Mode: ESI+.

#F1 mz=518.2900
m/z 70.0655 69.6% <C4H8N+> / 72.0812 16.6% <C4H10N+> / 84.0810 16.4% <C5H10N+> / 86.0966 83.0% <C5H12N+> / 110.0715 4.8% / 120.0810 26.8% <C8H10N+> / 126.0223 4.8% <C2H8NO3S+> / 127.0871 4.7% / 129.1026 15.6% / 148.0041 100.0% / 155.0815 4.0% / 221.1282 12.8% / 393.2412 14.1% / 482.2372 4.3%
Ion formula probably C27H45NNaO5S+. RT 4.0 min.
Ranked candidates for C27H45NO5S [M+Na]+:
- CC(CCC(=O)NCCS(=O)(=O)O)C1CCC2C3CCC4CC(C=O)CCC4(C)C3CCC12C (in silico): 17%
- not listed: 83%

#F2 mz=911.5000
m/z 56.0501 6.9% <C3H6N+> / 70.0655 81.1% <C4H8N+> / 72.0812 47.5% <C4H10N+> / 84.0446 21.3% <C4H6NO+> / 84.0811 41.2% <C5H10N+> / 86.0966 100.0% <C5H12N+> / 101.0710 7.5% <C4H9N2O+> / 102.0552 15.1% <C4H8NO2+> / 104.0534 6.1% / 110.0715 23.0% <C5H8N3+> / 120.0810 57.2% <C8H10N+> / 129.1024 41.6% / 136.0760 20.9% <C8H10NO+> / 159.0919 6.5% <C10H11N2+>
Tentatively CC(C)CC(N)C(=O)NC(CC(C)C)C(=O)NC(C(=O)NC(C(=O)NC(Cc1ccc(O)cc1)C(=O)N1CCCC1C(=O)NC(Cc1c[nH]c2ccccc12)C(=O)O)C(C)C)C(C)C or a related isomer (C47H68N8O9, [M+Na]+). Another ion of the same compound would help confirm this. RT 4.1 min.

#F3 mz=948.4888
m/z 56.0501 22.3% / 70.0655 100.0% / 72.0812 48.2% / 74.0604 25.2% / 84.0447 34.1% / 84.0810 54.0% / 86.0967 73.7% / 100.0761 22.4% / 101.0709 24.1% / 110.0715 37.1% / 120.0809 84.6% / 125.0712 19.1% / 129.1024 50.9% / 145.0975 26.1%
Small ions: 145.0975 C6H13N2O2+, 125.0712 C6H9N2O+, 120.0809 C8H10N+, 110.0715 C5H8N3+, 101.0709 C4H9N2O+, 100.0761 C5H10NO+, 86.0967 C5H12N+, 84.0810 C5H10N+, 84.0447 C4H6NO+, 74.0604 C3H8NO+, 72.0812 C4H10N+, 70.0655 C4H8N+, 56.0501 C3H6N+. Possible markers: 120.0809 (phenylalanine immonium), 110.0715 (histidine immonium), 86.0967 (leucine or isoleucine immonium). RT 4.1 min.

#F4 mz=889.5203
m/z 70.0655 99.9% <C4H8N+> / 72.0811 41.1% <C4H10N+> / 84.0810 22.4% <C5H10N+> / 86.0966 69.7% <C5H12N+> / 120.0811 16.6% <C8H10N+> / 129.1026 16.5% / 136.0759 36.3% <C8H10NO+> / 199.1806 56.0% <C11H23N2O+> / 205.0973 15.2% <C11H13N2O2+> / 213.1605 15.7% <C11H21N2O2+> / 227.1759 95.2% <C12H23N2O2+> / 277.1544 14.5% <C15H21N2O3+> / 302.1499 100.0% <C16H20N3O3+> / 326.2442 35.6% <C17H32N3O3+>
Tentatively CC(C)CC(N)C(=O)NC(CC(C)C)C(=O)NC(C(=O)NC(C(=O)NC(Cc1ccc(O)cc1)C(=O)N1CCCC1C(=O)NC(Cc1c[nH]c2ccccc12)C(=O)O)C(C)C)C(C)C or a related isomer (C47H68N8O9, [M+H]+). RT 4.1 min.
Ranked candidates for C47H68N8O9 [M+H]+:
- CC(C)CC(N)C(=O)NC(CC(C)C)C(=O)NC(C(=O)NC(C(=O)NC(Cc1ccc(O)cc1)C(=O)N1CCCC1C(=O)NC(Cc1c[nH]c2ccccc12)C(=O)O)C(C)C)C(C)C: 63%
- not listed: 37%

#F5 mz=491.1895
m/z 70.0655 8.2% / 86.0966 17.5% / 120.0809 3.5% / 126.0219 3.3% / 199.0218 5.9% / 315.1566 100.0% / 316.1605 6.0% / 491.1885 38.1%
Precursor loses C6H8O6 to 315.1566. Small ions: 86.0966 C5H12N+, 70.0655 C4H8N+. Possible markers: 86.0966 (leucine or isoleucine immonium). RT 4.1 min.

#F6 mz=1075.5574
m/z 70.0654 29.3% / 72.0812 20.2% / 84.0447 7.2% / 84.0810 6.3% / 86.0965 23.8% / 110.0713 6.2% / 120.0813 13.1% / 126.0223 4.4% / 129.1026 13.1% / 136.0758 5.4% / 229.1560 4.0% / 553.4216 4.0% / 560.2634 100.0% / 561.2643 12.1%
Small ions: 136.0758 C8H10NO+, 120.0813 C8H10N+, 110.0713 C5H8N3+, 86.0965 C5H12N+, 84.0810 C5H10N+, 84.0447 C4H6NO+, 72.0812 C4H10N+, 70.0654 C4H8N+. Possible markers: 86.0965 (leucine or isoleucine immonium), 70.0654 (proline immonium). RT 4.1 min.

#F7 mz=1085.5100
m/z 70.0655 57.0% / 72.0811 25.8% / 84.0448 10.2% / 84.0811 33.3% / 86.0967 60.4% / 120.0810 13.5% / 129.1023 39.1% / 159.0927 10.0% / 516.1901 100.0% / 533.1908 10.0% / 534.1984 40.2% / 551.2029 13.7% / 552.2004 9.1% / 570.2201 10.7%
Small ions: 120.0810 C8H10N+, 86.0967 C5H12N+, 84.0811 C5H10N+, 84.0448 C4H6NO+, 72.0811 C4H10N+, 70.0655 C4H8N+. Possible markers: 86.0967 (leucine or isoleucine immonium), 84.0811 (lysine or pipecolate immonium), 70.0655 (proline immonium). RT 4.1 min.

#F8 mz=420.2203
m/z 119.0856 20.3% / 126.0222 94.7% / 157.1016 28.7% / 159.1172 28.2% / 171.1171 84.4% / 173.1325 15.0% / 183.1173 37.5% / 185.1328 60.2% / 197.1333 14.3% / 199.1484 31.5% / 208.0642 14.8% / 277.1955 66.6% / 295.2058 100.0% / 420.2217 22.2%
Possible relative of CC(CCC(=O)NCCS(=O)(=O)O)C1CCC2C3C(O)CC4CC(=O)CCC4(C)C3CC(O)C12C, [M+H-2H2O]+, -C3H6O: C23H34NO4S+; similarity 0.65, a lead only. Formula candidates: C23H34NO4S+ (score 0.84, explains 100%); C26H31ClN3+ (score 0.13, explains 97%). The first would be C23H33NO4S as [M+H]+. Under C23H34NO4S+: fragments: 295.2058 C21H27O+, 277.1955 C21H25+, 208.0642 C7H14NO4S+, 199.1484 C15H19+, 197.1333 C15H17+, 185.1328 C14H17+, 183.1173 C14H15+, 173.1325 C13H17+, 171.1171 C13H15+, 159.1172 C12H15+, 157.1016 C12H13+, 126.0222 C2H8NO3S+, 119.0856 C9H11+. RT 4.1 min.

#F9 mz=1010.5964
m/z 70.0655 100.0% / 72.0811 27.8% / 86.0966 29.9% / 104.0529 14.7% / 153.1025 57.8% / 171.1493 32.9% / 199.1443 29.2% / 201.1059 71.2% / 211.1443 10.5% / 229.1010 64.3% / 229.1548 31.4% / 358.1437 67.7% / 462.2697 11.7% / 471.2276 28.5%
Small ions: 153.1025 C8H13N2O+, 86.0966 C5H12N+, 72.0811 C4H10N+, 70.0655 C4H8N+. Possible markers: 86.0966 (leucine or isoleucine immonium), 70.0655 (proline immonium). RT 4.2 min.

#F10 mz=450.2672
m/z 81.0702 7.7% <C6H9+> / 85.0285 7.5% <C4H5O2+> / 86.0966 10.4% <C5H12N+> / 95.0857 7.7% <C7H11+> / 107.0858 7.8% <C8H11+> / 119.0855 9.8% <C9H11+> / 121.1014 9.4% <C9H13+> / 126.0220 18.8% <C2H8NO3S+> / 151.0756 100.0% <C9H11O2+> / 161.1328 9.1% <C12H17+> / 201.1643 22.7% <C15H21+> / 283.2419 17.7% <C21H31+> / 307.2426 9.5% <C23H31+> / 325.2522 19.0% <C23H33O+>
Tentatively CC(CC(=O)NCCS(=O)(=O)O)C1CCC2C3C(O)CC4CC(O)CCC4(C)C3CCC12C or a related isomer (C25H43NO6S, [M+H-2H2O]+). Likely class: Steroids and steroid derivatives. RT 4.2 min.

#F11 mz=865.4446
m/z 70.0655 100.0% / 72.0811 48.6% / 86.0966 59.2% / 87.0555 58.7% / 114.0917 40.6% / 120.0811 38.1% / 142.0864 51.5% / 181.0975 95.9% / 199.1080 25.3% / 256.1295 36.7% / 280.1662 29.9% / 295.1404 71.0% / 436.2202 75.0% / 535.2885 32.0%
Small ions: 142.0864 C7H12NO2+, 120.0811 C8H10N+, 114.0917 C6H12NO+, 87.0555 C3H7N2O+, 86.0966 C5H12N+, 72.0811 C4H10N+, 70.0655 C4H8N+. Possible markers: 120.0811 (phenylalanine immonium), 86.0966 (leucine or isoleucine immonium), 70.0655 (proline immonium). RT 4.2 min.

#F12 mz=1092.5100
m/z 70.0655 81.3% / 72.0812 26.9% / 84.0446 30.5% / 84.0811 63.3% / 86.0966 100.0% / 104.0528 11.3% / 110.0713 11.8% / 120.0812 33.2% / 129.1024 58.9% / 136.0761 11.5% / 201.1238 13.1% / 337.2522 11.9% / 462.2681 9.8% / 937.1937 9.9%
Small ions: 136.0761 C8H10NO+, 120.0812 C8H10N+, 110.0713 C5H8N3+, 86.0966 C5H12N+, 84.0811 C5H10N+, 84.0446 C4H6NO+, 72.0812 C4H10N+, 70.0655 C4H8N+. Possible markers: 120.0812 (phenylalanine immonium), 86.0966 (leucine or isoleucine immonium), 84.0811 (lysine or pipecolate immonium). RT 4.2 min.

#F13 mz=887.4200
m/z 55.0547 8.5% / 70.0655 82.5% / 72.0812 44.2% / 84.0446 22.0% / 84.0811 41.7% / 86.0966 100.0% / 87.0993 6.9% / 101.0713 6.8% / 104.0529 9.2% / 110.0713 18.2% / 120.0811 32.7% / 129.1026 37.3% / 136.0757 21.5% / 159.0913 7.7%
Small ions: 159.0913 C10H11N2+, 136.0757 C8H10NO+, 120.0811 C8H10N+, 110.0713 C5H8N3+, 101.0713 C4H9N2O+, 86.0966 C5H12N+, 84.0811 C5H10N+, 84.0446 C4H6NO+, 72.0812 C4H10N+, 70.0655 C4H8N+, 55.0547 C4H7+. Possible markers: 136.0757 (tyrosine immonium), 120.0811 (phenylalanine immonium), 110.0713 (histidine immonium). RT 4.2 min.

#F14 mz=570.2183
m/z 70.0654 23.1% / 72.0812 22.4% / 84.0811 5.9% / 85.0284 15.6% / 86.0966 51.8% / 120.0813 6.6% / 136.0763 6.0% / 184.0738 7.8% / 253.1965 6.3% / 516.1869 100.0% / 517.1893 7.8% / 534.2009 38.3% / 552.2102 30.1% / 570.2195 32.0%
Precursor loses H2O to 552.2102, 3 H2O to 516.1869. Small ions: 136.0763 C8H10NO+, 120.0813 C8H10N+, 86.0966 C5H12N+, 85.0284 C4H5O2+, 84.0811 C5H10N+, 72.0812 C4H10N+, 70.0654 C4H8N+. Possible markers: 70.0654 (proline immonium). RT 4.3 min.

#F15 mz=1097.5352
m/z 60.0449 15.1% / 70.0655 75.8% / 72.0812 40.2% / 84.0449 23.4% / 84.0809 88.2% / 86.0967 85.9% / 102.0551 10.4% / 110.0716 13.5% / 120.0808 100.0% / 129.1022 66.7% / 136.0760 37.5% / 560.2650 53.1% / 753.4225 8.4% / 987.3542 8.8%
Small ions: 136.0760 C8H10NO+, 120.0808 C8H10N+, 110.0716 C5H8N3+, 102.0551 C4H8NO2+, 86.0967 C5H12N+, 84.0809 C5H10N+, 84.0449 C4H6NO+, 72.0812 C4H10N+, 70.0655 C4H8N+, 60.0449 C2H6NO+. Possible markers: 136.0760 (tyrosine immonium), 120.0808 (phenylalanine immonium), 86.0967 (leucine or isoleucine immonium). RT 4.3 min.

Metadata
Sample origin: Mus musculus
Instrument: Q Exactive
Material: duodenum
Extract: methanol-water (1:1)
Method: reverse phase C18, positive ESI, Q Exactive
Title: ABX 3D Mouse Plates 1-16
Keywords: 3DMouse
Accession: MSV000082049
